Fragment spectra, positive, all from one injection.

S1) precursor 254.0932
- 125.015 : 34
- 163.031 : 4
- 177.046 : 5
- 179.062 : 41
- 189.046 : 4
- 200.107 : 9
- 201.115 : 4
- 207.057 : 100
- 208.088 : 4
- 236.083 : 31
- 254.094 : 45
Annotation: Tentatively 2-(2-chlorophenyl)-2-[hydroxy(methyl)amino]cyclohexan-1-one, CN(O)C1(c2ccccc2Cl)CCCCC1=O (C13H16ClNO2, [M+H]+). Class: Benzene and substituted derivatives. Eluted at 6.3 min.
Candidates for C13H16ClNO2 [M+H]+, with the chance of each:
- 2-(2-chlorophenyl)-2-[hydroxy(methyl)amino]cyclohexan-1-one, CN(O)C1(c2ccccc2Cl)CCCCC1=O: 56%
- Cyclohexanone, 2-(2-chlorophenyl)-6-hydroxy-2-(methylamino), CNC1(c2ccccc2Cl)CCCC(O)C1=O: 14%
- none of these: 30%
Annotated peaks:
- 125.015 C7H6Cl+
- 177.046 C11H10Cl+ (loss of C2H7NO2)
- 179.062 C11H12Cl+ (loss of C2H5NO2)
- 200.107 C13H14NO+ (loss of H3ClO)
- 207.057 C12H12ClO+ (loss of CH5NO)
- 236.083 C13H15ClNO+ (loss of H2O)
- 254.094 precursor

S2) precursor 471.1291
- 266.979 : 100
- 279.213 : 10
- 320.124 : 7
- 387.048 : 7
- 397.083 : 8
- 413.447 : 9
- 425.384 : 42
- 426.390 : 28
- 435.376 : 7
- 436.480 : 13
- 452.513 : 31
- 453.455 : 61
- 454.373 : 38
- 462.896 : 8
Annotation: Reads as siloxane background ion. A better scan would help confirm this. Eluted at 6.4 min.

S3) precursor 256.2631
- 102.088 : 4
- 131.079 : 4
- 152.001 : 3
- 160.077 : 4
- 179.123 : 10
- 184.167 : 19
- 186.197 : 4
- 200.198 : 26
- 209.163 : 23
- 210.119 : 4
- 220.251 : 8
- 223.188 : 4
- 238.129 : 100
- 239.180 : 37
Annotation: Tentative composition C16H34NO+. A better scan would help confirm this. Eluted at 6.9 min.

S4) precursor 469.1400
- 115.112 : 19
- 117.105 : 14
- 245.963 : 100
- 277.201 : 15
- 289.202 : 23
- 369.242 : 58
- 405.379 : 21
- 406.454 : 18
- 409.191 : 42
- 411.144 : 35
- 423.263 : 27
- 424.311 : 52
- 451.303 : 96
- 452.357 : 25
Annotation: Tentative composition C24H28Cl2N2NaO2+. This ion alone may not settle the call. Eluted at 6.1 min.

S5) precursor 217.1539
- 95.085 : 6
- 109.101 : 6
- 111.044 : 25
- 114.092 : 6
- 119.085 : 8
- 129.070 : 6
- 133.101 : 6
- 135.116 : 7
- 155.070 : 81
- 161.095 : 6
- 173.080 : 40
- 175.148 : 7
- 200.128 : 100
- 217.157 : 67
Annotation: Neutral losses: NH3 to 200.128. By mass alone: 114.092 C6H12NO+, 109.101 C8H13+, 95.085 C7H11+. Eluted at 5.6 min.

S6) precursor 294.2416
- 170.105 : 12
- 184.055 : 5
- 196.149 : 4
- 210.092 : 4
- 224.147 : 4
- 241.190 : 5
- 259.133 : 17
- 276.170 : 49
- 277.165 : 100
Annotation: Composition C18H32NO2+; not identified further. A better scan would help confirm this. Much of the strong signal is not assigned to this ion. Eluted at 6.8 min.

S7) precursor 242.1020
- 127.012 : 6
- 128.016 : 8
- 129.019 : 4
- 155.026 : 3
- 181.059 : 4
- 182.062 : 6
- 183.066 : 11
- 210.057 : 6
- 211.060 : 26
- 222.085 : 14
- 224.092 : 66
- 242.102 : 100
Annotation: Tentative composition C11H16NO5+. A better scan would help confirm this. Eluted at 6.4 min.
Annotated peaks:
- 129.019 C5H5O4+
- 183.066 C9H11O4+ (loss of C2H5NO)
- 211.060 C10H11O5+ (loss of CH5N)
- 224.092 C11H14NO4+ (loss of H2O)
- 242.102 precursor

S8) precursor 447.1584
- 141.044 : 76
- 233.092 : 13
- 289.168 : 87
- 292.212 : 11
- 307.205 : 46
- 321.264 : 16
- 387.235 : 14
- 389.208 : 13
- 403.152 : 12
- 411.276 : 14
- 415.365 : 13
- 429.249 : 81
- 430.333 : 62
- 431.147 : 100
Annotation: By mass alone: 141.044 C9H5N2+. Eluted at 5.8 min.

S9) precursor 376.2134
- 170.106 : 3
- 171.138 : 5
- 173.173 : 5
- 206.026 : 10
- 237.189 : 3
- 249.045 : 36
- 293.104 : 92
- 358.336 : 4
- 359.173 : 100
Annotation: Tentative composition C21H31ClN3O+. A better scan would help confirm this. Eluted at 5.8 min.

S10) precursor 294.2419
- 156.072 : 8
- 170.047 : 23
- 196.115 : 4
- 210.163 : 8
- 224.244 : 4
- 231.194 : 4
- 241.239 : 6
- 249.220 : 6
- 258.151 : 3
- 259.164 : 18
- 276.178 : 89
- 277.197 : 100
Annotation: Composition C18H32NO2+; not identified further. A better scan would help confirm this. Much of the strong signal is not assigned to this ion. Eluted at 5.5 min.

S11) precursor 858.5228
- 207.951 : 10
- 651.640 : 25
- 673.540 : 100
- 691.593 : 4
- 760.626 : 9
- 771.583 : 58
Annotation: Likely formula C46H78NO10P ([M+Na]+, ion C46H78NNaO10P+). Class: Glycerophospholipids. A better scan would help confirm this. Eluted at 5.6 min.
Annotated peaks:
- 673.540 C42H73O6+

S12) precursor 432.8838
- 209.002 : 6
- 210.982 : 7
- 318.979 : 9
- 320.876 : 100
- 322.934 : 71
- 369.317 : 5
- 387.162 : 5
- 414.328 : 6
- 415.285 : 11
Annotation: Reads as inorganic or metal-containing ion. Eluted at 5.2 min.

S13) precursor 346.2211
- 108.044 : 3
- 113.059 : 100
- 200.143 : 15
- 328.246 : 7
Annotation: Formula candidates: C17H32NO6+ (57% of fragment height). Assuming C17H32NO6+: assigned ions: 200.143 C14H18N+, 113.059 C6H9O2+. Eluted at 7.3 min.

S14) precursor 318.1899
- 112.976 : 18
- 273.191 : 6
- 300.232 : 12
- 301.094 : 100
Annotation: Tentative composition C15H28NO6+. A better scan would help confirm this. Much of the strong signal is not assigned to this ion. Eluted at 7.3 min.

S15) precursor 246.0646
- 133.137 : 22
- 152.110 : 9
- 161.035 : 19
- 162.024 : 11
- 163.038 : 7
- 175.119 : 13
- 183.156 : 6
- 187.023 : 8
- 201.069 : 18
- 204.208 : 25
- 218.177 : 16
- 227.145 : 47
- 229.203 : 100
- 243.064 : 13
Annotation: Composition C12H14ClNNaO+; not identified further. This ion alone may not settle the call. Eluted at 5.8 min.

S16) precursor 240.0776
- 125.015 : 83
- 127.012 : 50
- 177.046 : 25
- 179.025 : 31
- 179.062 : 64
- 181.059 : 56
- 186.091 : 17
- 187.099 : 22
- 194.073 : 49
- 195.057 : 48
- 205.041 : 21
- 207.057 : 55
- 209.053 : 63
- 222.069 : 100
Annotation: Likely formula C12H14ClNO2 ([M+H]+, ion C12H15ClNO2+). Eluted at 5.8 min.
Candidates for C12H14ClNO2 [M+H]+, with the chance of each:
- Hydroxynorketamine, NC1(c2ccccc2Cl)CCCC(O)C1=O: 21%
- O=C1CCCCC1(NO)c1ccccc1Cl (in silico): 6%
- none of these: 73%
Annotated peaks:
- 125.015 C7H6Cl+
- 177.046 C11H10Cl+ (loss of CH5NO2)
- 179.025 C10H8ClO+ (loss of C2H7NO)
- 179.062 C11H12Cl+ (loss of CH3NO2)
- 186.091 C12H12NO+ (loss of H3ClO)
- 187.099 C12H13NO+•
- 194.073 C11H13ClN+ (loss of CH2O2)
- 195.057 C11H12ClO+ (loss of CH3NO)
- 205.041 C12H10ClO+ (loss of H2O + NH3)

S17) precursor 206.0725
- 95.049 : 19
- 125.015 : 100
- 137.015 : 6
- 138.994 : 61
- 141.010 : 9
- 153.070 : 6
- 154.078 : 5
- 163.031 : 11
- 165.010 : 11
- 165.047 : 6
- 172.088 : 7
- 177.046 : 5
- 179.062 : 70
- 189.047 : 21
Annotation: Likely Norketamine, NC1(c2ccccc2Cl)CCCCC1=O (C12H14ClNO, [M+H-H2O]+). Eluted at 5.7 min.
Candidates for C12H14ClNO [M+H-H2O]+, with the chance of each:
- Norketamine, NC1(c2ccccc2Cl)CCCCC1=O: 84%
- none of these: 16%
Annotated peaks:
- 125.015 C7H6Cl+ chlorobenzyl
- 137.015 C8H6Cl+ (loss of C4H7N)
- 163.031 C10H8Cl+ (loss of C2H5N)
- 165.047 C10H10Cl+ (loss of C2H3N)
- 177.046 C11H10Cl+ (loss of CH3N)
- 179.062 C11H12Cl+ (loss of HCN)
- 189.047 C12H10Cl+ (loss of NH3)

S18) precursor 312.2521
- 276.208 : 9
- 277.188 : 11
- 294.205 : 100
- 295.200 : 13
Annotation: Composition C18H34NO3+; not identified further. A better scan would help confirm this. Much of the strong signal is not assigned to this ion. Eluted at 7.2 min.

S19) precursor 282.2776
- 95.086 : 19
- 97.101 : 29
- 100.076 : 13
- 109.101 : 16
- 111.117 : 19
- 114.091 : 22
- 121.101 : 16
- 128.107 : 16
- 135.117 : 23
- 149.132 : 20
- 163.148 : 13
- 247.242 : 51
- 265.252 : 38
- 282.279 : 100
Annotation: A weak lead: FA 18:1 amide, C18H35NO, [M+H]+. Eluted at 6.5 min.
Annotated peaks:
- 95.086 C7H11+
- 97.101 C7H13+
- 100.076 C5H10NO+
- 109.101 C8H13+
- 111.117 C8H15+
- 114.091 C6H12NO+
- 121.101 C9H13+
- 128.107 C7H14NO+
- 135.117 C10H15+
- 149.132 C11H17+
- 247.242 C18H31+ (loss of H2O + NH3)
- 265.252 C18H33O+ (loss of NH3)
- 282.279 precursor

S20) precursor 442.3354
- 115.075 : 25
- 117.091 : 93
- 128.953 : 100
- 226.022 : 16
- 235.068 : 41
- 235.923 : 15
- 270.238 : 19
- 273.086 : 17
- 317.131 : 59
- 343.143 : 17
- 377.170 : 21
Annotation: Tentative composition C21H48NO8+. Eluted at 6.1 min.

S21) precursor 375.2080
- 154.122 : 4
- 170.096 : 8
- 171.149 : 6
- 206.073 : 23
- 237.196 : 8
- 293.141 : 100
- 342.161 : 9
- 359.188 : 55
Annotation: By mass alone: 171.149 C9H19N2O+, 170.096 C12H12N+. Eluted at 6.6 min.

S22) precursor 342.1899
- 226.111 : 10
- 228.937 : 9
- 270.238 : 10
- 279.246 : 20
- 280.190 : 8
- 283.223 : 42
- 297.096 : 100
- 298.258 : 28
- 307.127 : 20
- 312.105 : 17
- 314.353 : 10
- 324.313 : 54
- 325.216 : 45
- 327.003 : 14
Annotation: Tentative composition C17H28NO6+. A better scan would help confirm this. Much of the strong signal is not assigned to this ion. Eluted at 7.1 min.

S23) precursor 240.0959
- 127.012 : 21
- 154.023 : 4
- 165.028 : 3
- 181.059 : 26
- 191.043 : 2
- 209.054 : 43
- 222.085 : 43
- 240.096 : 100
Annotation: Neutral losses: H2O to 222.085, CH5N to 209.054. Eluted at 6.8 min.

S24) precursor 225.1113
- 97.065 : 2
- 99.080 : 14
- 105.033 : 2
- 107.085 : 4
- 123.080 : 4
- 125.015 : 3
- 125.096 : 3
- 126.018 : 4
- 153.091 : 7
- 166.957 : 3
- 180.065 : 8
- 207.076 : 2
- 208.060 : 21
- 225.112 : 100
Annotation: Tentative composition C12H17O4+. Eluted at 7.2 min.

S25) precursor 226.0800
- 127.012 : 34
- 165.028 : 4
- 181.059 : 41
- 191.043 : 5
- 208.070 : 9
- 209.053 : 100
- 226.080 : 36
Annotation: Tentative composition C12H15ClNO+. What was isolated is the M+2 isotope of that ion. Eluted at 5.5 min.

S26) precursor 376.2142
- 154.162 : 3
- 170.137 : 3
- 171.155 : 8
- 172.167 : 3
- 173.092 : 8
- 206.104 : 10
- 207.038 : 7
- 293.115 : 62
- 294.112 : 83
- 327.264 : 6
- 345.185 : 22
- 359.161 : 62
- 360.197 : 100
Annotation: Tentative composition C21H31ClN3O+. A better scan would help confirm this. Eluted at 6.9 min.

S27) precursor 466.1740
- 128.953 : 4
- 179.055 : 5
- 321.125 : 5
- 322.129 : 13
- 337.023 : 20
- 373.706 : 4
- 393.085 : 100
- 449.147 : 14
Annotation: Neutral losses: NH3 to 449.147. Eluted at 6.2 min.

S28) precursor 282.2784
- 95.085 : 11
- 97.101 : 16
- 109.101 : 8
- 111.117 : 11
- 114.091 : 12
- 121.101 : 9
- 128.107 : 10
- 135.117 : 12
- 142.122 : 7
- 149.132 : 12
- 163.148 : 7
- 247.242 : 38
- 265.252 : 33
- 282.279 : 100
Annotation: A weak lead: FA 18:1 amide, C18H35NO, [M+H]+. Eluted at 5.4 min.
Annotated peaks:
- 95.085 C7H11+
- 97.101 C7H13+
- 109.101 C8H13+
- 111.117 C8H15+
- 114.091 C6H12NO+
- 121.101 C9H13+
- 128.107 C7H14NO+
- 135.117 C10H15+
- 142.122 C8H16NO+
- 149.132 C11H17+
- 247.242 C18H31+ (loss of H2O + NH3)
- 265.252 C18H33O+ (loss of NH3)
- 282.279 precursor

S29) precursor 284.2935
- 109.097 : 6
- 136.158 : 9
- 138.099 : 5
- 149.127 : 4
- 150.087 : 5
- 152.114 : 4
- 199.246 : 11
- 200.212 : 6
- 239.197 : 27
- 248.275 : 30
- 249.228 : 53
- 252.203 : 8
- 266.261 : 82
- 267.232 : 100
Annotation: Tentative composition C18H38NO+. Eluted at 6.5 min.

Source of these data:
Source: Mus musculus
MS platform: LTQ Orbitrap Velos
Run details: treatment: West Nile virus E218A mutant; material: brain cortex; time: 2 days; extract: MPLEx chloroform/methanol, lipid phase; method: LC-MS/MS lipidomics, positive mode, C18 150 mm; strain: C57BL/6J
Project: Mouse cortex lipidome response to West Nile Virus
